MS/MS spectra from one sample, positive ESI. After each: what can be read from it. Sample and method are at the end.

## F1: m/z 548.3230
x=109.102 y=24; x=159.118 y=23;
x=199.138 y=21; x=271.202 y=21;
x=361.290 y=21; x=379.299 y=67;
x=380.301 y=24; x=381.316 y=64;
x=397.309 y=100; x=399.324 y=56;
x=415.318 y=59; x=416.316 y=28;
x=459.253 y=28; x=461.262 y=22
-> Ion formula probably C27H50NO8S+. Retention time: 4.6 min.

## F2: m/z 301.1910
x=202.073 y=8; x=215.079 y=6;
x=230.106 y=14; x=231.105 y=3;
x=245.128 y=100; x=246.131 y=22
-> Neutral losses: C4H8 to 245.128. Ion C18H25N2O2+, likely [M+H]+ of C18H24N2O2; structure open. Retention time: 4.7 min.

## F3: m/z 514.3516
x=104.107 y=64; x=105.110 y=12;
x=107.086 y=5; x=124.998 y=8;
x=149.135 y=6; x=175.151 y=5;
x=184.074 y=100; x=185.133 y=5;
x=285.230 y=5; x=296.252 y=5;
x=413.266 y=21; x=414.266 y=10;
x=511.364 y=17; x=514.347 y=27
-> Ion formula probably C24H53NO8P+. Another ion of the same compound would help confirm this. Retention time: 5.2 min.

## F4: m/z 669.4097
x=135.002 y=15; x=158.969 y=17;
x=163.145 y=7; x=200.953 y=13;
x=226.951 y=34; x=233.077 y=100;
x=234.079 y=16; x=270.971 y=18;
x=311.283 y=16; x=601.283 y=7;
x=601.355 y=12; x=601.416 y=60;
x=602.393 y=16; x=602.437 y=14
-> Formula: undetermined. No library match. Retention time: 10.0 min.

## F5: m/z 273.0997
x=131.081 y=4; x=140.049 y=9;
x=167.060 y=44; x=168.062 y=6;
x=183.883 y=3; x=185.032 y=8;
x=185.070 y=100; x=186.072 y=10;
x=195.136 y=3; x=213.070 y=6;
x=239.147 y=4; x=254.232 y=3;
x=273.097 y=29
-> [M+H]+ of C18H12N2O; best candidate, uncertain: phenyl(9H-pyrido[3,4-b]indol-1-yl)methanone, O=C(c1ccccc1)c1nccc2c1[nH]c1ccccc12. Retention time: 5.7 min.
Possible structures for C18H12N2O [M+H]+ (probability): phenyl(9H-pyrido[3,4-b]indol-1-yl)methanone, O=C(c1ccccc1)c1nccc2c1[nH]c1ccccc12, p=0.69 | none of these, p=0.31

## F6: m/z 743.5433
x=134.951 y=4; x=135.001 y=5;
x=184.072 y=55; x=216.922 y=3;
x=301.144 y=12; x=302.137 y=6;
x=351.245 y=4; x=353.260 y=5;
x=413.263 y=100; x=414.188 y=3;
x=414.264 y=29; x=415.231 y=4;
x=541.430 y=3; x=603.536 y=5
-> Ion formula probably C41H77NO8P+. The selected precursor is its M+1 isotope peak. Retention time: 7.2 min.

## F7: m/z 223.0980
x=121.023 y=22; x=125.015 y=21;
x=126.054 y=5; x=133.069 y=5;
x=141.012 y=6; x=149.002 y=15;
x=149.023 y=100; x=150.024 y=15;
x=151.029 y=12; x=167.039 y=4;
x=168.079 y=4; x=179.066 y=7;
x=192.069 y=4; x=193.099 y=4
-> Ion C12H15O4+, likely [M+H]+ of C12H14O4; structure open. Likely class: Benzene and substituted derivatives. Retention time: 4.5 min.
Possible structures for C12H14O4 [M+H]+ (probability): Diethyl phthalate, CCOC(=O)c1ccccc1C(=O)OCC, p=0.23 | none of these, p=0.77

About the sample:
Source given for the study: animalia
Acquired on: maXis
Preparation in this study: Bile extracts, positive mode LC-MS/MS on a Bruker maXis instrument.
Material: bile
Method: positive mode LC-MS/MS, maXis
Project: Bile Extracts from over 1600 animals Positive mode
